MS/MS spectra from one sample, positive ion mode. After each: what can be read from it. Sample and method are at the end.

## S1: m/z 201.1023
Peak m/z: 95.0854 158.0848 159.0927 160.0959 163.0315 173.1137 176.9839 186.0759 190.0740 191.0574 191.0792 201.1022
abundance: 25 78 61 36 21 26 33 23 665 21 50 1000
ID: Best ion formula, uncertain: C12H13N2O+. Eluted at 3.7 min.

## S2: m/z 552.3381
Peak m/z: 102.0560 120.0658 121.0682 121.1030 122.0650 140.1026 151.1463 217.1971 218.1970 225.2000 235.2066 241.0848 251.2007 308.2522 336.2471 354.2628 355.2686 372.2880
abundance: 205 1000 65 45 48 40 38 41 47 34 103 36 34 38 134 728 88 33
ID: Best ion formula, uncertain: C26H50NO11+. Eluted at 3.7 min.
Peaks: 102.0560: C4H8NO2+; 120.0658: C4H10NO3+; 121.1030: C9H13+; 217.1971: C16H25+; 235.2066: C16H27O+; 354.2628: C20H36NO4+

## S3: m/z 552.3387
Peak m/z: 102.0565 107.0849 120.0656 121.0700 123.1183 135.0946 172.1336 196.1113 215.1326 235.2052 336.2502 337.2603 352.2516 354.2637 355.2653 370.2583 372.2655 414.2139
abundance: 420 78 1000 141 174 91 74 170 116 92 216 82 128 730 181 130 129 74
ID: Best ion formula, uncertain: C26H50NO11+. A better scan would help confirm this. Eluted at 3.7 min.
Peaks: 102.0565: C4H8NO2+; 107.0849: C8H11+; 120.0656: C4H10NO3+; 123.1183: C9H15+; 172.1336: C9H18NO2+; 196.1113: C14H14N+; 235.2052: C16H27O+; 337.2603: C17H37O6+; 354.2637: C20H36NO4+; 370.2583: C20H36NO5+

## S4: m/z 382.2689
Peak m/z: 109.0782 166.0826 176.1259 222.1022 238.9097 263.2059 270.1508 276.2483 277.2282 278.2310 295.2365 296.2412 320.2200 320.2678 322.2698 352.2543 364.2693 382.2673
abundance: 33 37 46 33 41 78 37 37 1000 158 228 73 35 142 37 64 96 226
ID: Formula candidates: C20H36N3O4+ (60% of fragment height). Eluted at 3.7 min.

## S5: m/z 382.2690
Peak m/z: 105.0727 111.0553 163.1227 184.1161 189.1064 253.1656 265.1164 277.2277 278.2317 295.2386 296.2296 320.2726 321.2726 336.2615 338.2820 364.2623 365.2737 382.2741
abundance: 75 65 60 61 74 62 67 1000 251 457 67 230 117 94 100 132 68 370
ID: Best ion formula, uncertain: C20H36N3O4+. Eluted at 3.7 min.
Peaks: 111.0553: C5H7N2O+; 163.1227: C10H15N2+; 277.2277: C17H29N2O+; 295.2386: C17H31N2O2+; 320.2726: C19H34N3O+; 338.2820: C19H36N3O2+; 364.2623: C20H34N3O3+; 382.2741: C20H36N3O4+ (precursor)

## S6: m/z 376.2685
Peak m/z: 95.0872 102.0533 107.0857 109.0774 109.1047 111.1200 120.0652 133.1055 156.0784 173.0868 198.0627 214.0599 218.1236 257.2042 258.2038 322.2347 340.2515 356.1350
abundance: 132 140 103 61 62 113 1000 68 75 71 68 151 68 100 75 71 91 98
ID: Likely formula C19H37NO6 ([M+H]+, ion C19H38NO6+). A better scan would help confirm this. Eluted at 3.8 min.
Peaks: 95.0872: C7H11+; 107.0857: C8H11+; 120.0652: C4H10NO3+; 340.2515: C19H34NO4+

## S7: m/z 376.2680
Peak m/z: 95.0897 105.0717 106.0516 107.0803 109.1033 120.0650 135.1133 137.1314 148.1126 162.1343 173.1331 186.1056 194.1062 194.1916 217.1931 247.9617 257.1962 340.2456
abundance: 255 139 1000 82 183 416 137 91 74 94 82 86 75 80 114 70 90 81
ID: Best ion formula, uncertain: C19H38NO6+. A better scan would help confirm this. Eluted at 3.9 min.
Peaks: 106.0516: C3H8NO3+; 120.0650: C4H10NO3+; 137.1314: C10H17+; 148.1126: C10H14N+; 173.1331: C13H17+; 194.1916: C13H24N+

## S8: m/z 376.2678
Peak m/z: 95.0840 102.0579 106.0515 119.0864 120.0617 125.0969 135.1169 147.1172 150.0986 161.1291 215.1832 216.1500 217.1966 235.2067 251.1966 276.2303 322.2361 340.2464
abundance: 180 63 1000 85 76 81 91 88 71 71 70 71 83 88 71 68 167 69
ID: Best ion formula, uncertain: C19H38NO6+. A better scan would help confirm this. Eluted at 4.0 min.
Peaks: 106.0515: C3H8NO3+; 119.0864: C9H11+; 125.0969: C8H13O+; 135.1169: C10H15+; 147.1172: C11H15+; 217.1966: C16H25+; 235.2067: C16H27O+; 340.2464: C19H34NO4+

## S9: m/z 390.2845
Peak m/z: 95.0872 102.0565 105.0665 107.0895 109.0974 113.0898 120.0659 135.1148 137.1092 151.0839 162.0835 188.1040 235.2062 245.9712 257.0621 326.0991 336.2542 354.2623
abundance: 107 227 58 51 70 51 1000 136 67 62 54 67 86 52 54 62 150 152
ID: Likely formula C20H39NO6 ([M+H]+, ion C20H40NO6+). Eluted at 4.0 min.
Candidates for C20H39NO6 [M+H]+, with the chance of each: sphingofungin B, CCCCCCC(O)CCCCCCC=CC(O)C(O)C(O)C(N)C(=O)O (0.38); CCCCCCC(C(=O)O)C(O)CC(CCCCC)OC(CC(N)=O)OC (0.04); other (0.58)
Peaks: 95.0872: C7H11+; 102.0565: C4H8NO2+; 120.0659: C4H10NO3+; 336.2542: C20H34NO3+; 354.2623: C20H36NO4+

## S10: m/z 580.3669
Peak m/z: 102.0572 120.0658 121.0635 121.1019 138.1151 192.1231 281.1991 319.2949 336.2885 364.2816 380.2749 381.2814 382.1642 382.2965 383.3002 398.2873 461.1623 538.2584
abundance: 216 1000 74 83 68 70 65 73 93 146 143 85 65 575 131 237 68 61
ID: By mass alone: 121.1019 C9H13+, 120.0658 C4H10NO3+. Eluted at 4.1 min.

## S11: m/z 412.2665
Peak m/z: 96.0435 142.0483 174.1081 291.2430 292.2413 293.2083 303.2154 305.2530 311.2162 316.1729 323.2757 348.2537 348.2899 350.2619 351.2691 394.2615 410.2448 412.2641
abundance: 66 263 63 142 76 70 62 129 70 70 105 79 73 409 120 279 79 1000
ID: Composition C20H39NNaO6+; not identified further. Another ion of the same compound would help confirm this. Eluted at 4.1 min.

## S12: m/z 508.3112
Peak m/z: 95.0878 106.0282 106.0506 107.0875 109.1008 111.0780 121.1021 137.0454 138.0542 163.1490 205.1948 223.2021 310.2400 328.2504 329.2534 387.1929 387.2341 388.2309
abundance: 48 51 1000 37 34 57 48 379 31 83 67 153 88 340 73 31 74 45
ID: Best ion formula, uncertain: C24H46NO10+. A better scan would help confirm this. Eluted at 4.1 min.
Candidates for C24H45NO10 [M+H]+, with the chance of each: Broussonetine A, O=C(CCCO)CCCCCCCCCC1NC(CO)C(O)C1OC1OC(CO)C(O)C(O)C1O (0.14); Broussonetine B, O=C(CCCCO)CCCCCCCCC1NC(CO)C(O)C1OC1OC(CO)C(O)C(O)C1O (0.13); O=C(O)CC(CCCCCCCCCC1CCC(O)C(CO)N1)OC1OC(CO)C(O)C(O)C1O (0.03); other (0.70)
Peaks: 106.0282: C6H4NO+; 106.0506: C3H8NO3+; 121.1021: C9H13+; 137.0454: C4H9O5+; 163.1490: C12H19+; 205.1948: C15H25+; 310.2400: C18H32NO3+; 328.2504: C18H34NO4+; 388.2309: C19H34NO7+

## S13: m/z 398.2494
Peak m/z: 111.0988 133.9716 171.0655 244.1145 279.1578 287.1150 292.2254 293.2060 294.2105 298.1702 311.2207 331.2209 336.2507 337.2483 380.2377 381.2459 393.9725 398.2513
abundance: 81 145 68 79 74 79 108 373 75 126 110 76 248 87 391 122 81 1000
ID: Composition C19H37NNaO6+; not identified further. Another ion of the same compound would help confirm this. Eluted at 4.2 min.

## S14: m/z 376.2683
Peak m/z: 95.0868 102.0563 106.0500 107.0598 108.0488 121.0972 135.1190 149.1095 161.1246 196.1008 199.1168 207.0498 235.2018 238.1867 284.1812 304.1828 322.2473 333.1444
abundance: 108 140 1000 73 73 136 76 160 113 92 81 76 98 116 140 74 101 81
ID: Best ion formula, uncertain: C19H38NO6+. Eluted at 4.2 min.
Peaks: 95.0868: C7H11+; 102.0563: C4H8NO2+; 106.0500: C3H8NO3+

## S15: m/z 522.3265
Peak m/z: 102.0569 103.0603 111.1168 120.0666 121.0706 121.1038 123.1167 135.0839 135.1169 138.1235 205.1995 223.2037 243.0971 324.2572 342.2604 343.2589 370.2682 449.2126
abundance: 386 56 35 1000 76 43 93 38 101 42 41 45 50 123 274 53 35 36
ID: Best ion formula, uncertain: C25H48NO10+. A better scan would help confirm this. Eluted at 4.3 min.
Peaks: 120.0666: C4H10NO3+; 123.1167: C9H15+; 135.1169: C10H15+; 324.2572: C19H34NO3+

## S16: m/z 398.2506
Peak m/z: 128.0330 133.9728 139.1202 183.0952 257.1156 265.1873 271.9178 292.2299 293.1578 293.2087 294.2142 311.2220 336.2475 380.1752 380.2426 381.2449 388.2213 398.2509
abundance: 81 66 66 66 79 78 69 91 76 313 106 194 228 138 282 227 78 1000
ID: Best ion formula, uncertain: C19H37NNaO6+. Eluted at 4.3 min.

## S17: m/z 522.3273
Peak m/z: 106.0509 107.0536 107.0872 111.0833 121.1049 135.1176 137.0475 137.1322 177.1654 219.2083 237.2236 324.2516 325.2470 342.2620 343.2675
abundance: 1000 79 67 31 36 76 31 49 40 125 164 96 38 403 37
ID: Likely formula C25H47NO10 ([M+H]+, ion C25H48NO10+). Class: Fatty Acyls. Eluted at 4.5 min.
Peaks: 106.0509: C3H8NO3+; 107.0872: C8H11+; 135.1176: C10H15+; 137.1322: C10H17+; 237.2236: C16H29O+; 324.2516: C19H34NO3+; 342.2620: C19H36NO4+

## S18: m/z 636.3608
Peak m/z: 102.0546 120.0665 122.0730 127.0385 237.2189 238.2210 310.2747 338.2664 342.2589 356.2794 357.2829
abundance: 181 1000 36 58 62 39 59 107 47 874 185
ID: Likely formula C30H53NO13 ([M+H]+, ion C30H54NO13+). Eluted at 4.6 min.
Peaks: 102.0546: C4H8NO2+; 120.0665: C4H10NO3+; 127.0385: C6H7O3+; 310.2747: C19H36NO2+; 356.2794: C20H38NO4+

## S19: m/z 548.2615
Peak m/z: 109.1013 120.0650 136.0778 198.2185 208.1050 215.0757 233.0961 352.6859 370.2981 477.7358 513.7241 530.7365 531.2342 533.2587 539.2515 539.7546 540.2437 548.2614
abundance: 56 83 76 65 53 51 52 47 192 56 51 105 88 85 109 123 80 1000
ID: Precursor loses NH3 to 531.2342. By mass alone: 120.0650 C4H10NO3+. Eluted at 4.8 min.

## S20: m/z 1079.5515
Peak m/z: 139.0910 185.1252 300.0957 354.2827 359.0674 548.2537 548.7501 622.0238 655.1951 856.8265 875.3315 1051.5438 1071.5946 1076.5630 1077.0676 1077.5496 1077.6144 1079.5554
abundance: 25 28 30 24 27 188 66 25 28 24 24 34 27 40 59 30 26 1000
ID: Best ion formula, uncertain: C49H76N12NaO14+. Another ion of the same compound would help confirm this. Eluted at 4.8 min.

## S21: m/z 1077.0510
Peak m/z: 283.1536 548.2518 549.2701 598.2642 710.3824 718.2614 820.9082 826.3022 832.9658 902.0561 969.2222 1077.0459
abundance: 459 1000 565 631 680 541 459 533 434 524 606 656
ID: Best ion formula, uncertain: C69H138NO6+. Some main peaks are unassigned, so the spectrum may be mixed. Eluted at 4.8 min.

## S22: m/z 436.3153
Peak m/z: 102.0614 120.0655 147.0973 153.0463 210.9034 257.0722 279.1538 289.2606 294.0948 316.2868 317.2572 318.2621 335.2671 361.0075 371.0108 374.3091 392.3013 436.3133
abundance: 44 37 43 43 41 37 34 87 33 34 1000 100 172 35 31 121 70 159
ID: Formula candidates: C24H42N3O4+ (60% of fragment height). Eluted at 5.2 min.

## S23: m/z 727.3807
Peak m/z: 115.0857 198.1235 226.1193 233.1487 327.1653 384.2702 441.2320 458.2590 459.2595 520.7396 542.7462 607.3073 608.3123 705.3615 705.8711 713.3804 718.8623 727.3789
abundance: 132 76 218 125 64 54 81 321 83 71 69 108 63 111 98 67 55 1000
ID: By mass alone: 115.0857 C5H11N2O+. Eluted at 5.3 min.

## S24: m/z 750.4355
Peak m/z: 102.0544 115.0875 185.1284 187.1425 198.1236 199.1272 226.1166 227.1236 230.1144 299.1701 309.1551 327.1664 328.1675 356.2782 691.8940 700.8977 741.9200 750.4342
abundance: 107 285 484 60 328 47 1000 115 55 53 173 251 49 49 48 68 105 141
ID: By mass alone: 115.0875 C5H11N2O+, 102.0544 C4H8NO2+. Eluted at 5.6 min.

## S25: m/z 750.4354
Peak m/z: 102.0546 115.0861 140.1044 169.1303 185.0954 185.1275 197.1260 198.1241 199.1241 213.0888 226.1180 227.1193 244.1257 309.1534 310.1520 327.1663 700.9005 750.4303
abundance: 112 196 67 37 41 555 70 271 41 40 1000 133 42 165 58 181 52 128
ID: By mass alone: 115.0861 C5H11N2O+, 102.0546 C4H8NO2+. Eluted at 5.6 min.

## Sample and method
Sample origin: Bacillus subtilis
Instrument: maXis
Study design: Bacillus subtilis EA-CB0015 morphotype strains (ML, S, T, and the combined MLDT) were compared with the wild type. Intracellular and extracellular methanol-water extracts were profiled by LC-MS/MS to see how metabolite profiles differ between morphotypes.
Run details: strain: EA-CB0015; genotype: morphotype S
Study: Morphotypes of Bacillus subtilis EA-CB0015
